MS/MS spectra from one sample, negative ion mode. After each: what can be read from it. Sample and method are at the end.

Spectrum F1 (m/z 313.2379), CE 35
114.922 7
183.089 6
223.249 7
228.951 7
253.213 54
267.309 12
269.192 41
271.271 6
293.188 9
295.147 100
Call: Best ion formula, uncertain: C18H33O4-. Some main peaks are unassigned, so the spectrum may be mixed. RT 92.3 min.

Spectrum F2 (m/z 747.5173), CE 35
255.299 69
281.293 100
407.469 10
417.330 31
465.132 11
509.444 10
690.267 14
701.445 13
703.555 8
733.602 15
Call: Best ion formula, uncertain: C40H76O10P-. Some main peaks are unassigned, so the spectrum may be mixed. The spectrum may be mixed. RT 92.3 min.

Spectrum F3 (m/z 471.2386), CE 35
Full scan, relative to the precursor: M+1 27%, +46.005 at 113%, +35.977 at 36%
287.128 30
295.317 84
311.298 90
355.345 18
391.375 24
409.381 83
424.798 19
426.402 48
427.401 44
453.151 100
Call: Best ion formula, uncertain: C27H35O7-. Some main peaks are unassigned, so the spectrum may be mixed. RT 92.5 min.

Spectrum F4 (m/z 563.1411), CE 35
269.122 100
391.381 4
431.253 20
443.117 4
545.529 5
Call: Best ion formula, uncertain: C26H27O14-. This scan alone may not settle the call. The spectrum may be mixed. RT 92.3 min.

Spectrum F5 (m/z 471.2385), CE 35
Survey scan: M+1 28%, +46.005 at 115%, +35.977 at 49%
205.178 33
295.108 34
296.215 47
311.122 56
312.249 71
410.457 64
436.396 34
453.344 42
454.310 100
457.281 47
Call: Best ion formula, uncertain: C27H35O7-. Some main peaks are unassigned, so the spectrum may be mixed. RT 92.8 min.

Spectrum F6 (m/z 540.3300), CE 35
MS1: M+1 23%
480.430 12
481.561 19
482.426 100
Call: Best ion formula, uncertain: C25H51NO9P-. This scan alone may not settle the call. Some main peaks are unassigned, so the spectrum may be mixed. RT 93.3 min.

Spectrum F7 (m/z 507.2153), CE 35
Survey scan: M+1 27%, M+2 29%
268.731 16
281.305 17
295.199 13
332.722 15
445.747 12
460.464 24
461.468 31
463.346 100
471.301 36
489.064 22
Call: Best ion formula, uncertain: C27H36ClO7-. Another ion of the same compound would help confirm this. Some main peaks are unassigned, so the spectrum may be mixed. RT 92.6 min.

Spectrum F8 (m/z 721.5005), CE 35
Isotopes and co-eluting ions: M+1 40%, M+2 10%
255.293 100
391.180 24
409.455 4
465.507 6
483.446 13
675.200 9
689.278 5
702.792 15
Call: Best ion formula, uncertain: C38H74O10P-. This scan alone may not settle the call. Some main peaks are unassigned, so the spectrum may be mixed. RT 92.4 min.

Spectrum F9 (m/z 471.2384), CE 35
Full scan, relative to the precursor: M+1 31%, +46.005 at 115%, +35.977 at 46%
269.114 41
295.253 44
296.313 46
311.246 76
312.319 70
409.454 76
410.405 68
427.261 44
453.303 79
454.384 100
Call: Best ion formula, uncertain: C27H35O7-. Some main peaks are unassigned, so the spectrum may be mixed. RT 92.7 min.

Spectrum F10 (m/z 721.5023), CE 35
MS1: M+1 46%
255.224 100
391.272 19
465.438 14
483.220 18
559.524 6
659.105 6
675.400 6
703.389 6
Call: Best ion formula, uncertain: C38H74O10P-. Class: Glycerophospholipids. RT 92.0 min.
Fragment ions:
- 559.524 C34H72O3P-
- 391.272 C20H39O7-

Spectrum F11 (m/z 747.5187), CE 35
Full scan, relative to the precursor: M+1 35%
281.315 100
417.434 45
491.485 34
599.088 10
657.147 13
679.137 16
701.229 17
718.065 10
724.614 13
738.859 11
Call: Best ion formula, uncertain: C40H76O10P-. Some main peaks are unassigned, so the spectrum may be mixed. RT 92.3 min.

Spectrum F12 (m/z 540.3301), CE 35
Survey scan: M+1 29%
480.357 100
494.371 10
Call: Best ion formula, uncertain: C25H51NO9P-. RT 92.4 min.

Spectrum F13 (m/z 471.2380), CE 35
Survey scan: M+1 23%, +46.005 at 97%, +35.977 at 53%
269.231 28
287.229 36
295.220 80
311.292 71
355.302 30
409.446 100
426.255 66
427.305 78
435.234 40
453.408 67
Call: Best ion formula, uncertain: C27H35O7-. This scan alone may not settle the call. Some main peaks are unassigned, so the spectrum may be mixed. RT 92.5 min.

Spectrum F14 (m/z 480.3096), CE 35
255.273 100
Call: Best ion formula, uncertain: C23H47NO7P-. Some main peaks are unassigned, so the spectrum may be mixed. The spectrum may be mixed. RT 93.0 min.

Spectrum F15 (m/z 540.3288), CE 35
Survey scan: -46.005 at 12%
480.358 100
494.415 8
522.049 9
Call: Best ion formula, uncertain: C25H51NO9P-. This scan alone may not settle the call. RT 92.4 min.

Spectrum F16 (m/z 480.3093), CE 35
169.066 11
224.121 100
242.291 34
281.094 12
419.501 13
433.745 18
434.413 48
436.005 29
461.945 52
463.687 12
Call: Best ion formula, uncertain: C23H47NO7P-. Some main peaks are unassigned, so the spectrum may be mixed. The spectrum may be mixed. RT 93.0 min.

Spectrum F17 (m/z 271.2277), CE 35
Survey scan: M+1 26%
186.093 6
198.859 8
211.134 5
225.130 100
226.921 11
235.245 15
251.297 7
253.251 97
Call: Best ion formula, uncertain: C16H31O3-. Some main peaks are unassigned, so the spectrum may be mixed. RT 93.0 min.

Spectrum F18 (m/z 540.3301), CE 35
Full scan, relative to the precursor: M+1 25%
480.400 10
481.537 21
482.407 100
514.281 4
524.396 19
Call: Best ion formula, uncertain: C25H51NO9P-. Some main peaks are unassigned, so the spectrum may be mixed. RT 92.9 min.

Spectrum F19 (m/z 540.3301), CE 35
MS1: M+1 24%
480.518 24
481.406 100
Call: Best ion formula, uncertain: C25H51NO9P-. Some main peaks are unassigned, so the spectrum may be mixed. RT 93.1 min.

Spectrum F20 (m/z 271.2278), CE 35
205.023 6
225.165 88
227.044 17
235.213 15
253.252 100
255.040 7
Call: Best ion formula, uncertain: C16H31O3-. This scan alone may not settle the call. Some main peaks are unassigned, so the spectrum may be mixed. RT 93.0 min.

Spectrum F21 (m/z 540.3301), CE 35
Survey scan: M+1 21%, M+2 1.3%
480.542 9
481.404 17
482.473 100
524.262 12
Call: Best ion formula, uncertain: C25H51NO9P-. This scan alone may not settle the call. Some main peaks are unassigned, so the spectrum may be mixed. RT 92.9 min.

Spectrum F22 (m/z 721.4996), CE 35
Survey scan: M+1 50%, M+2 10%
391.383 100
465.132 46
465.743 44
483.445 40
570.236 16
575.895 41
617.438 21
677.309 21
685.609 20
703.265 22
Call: Best ion formula, uncertain: C38H74O10P-. This scan alone may not settle the call. Some main peaks are unassigned, so the spectrum may be mixed. RT 92.5 min.

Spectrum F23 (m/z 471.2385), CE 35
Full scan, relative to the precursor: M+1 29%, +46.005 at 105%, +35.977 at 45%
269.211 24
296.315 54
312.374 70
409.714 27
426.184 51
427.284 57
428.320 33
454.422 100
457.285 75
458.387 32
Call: Best ion formula, uncertain: C27H35O7-. Some main peaks are unassigned, so the spectrum may be mixed. RT 92.7 min.

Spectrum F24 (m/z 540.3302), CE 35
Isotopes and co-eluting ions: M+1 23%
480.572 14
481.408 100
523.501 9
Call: Composition C25H51NO9P-; not identified further. This scan alone may not settle the call. Some main peaks are unassigned, so the spectrum may be mixed. RT 92.7 min.

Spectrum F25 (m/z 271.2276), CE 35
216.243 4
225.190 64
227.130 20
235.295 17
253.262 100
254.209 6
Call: Best ion formula, uncertain: C16H31O3-. Some main peaks are unassigned, so the spectrum may be mixed. RT 92.4 min.

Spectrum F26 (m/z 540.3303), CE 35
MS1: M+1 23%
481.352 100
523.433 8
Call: Best ion formula, uncertain: C25H51NO9P-. Some main peaks are unassigned, so the spectrum may be mixed. RT 92.7 min.

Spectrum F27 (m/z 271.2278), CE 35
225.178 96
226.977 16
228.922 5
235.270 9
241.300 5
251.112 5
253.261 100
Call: Best ion formula, uncertain: C16H31O3-. Some main peaks are unassigned, so the spectrum may be mixed. RT 92.5 min.

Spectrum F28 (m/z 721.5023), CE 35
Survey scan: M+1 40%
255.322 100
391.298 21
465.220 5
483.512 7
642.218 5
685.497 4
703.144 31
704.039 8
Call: Best ion formula, uncertain: C38H74O10P-. Some main peaks are unassigned, so the spectrum may be mixed. RT 92.0 min.

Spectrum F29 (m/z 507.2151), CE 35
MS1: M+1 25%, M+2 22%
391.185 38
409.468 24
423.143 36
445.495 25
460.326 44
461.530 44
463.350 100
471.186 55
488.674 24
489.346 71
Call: Best ion formula, uncertain: C27H36ClO7-. Another ion of the same compound would help confirm this. Some main peaks are unassigned, so the spectrum may be mixed. RT 92.6 min.

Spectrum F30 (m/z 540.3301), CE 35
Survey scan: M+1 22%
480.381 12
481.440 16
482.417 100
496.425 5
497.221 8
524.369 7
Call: Best ion formula, uncertain: C25H51NO9P-. This scan alone may not settle the call. Some main peaks are unassigned, so the spectrum may be mixed. RT 93.0 min.

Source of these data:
Listed for the study as a whole: Petroselinum crispum, blank sample
Instrument: LTQ-FT (Thermo Fisher Scientific)
Sample: cultivar: Paramount; organism: Petroselinum crispum; treatment: cultivation shelf grown; tissue: root
Project: LC-MS analysis of parsley
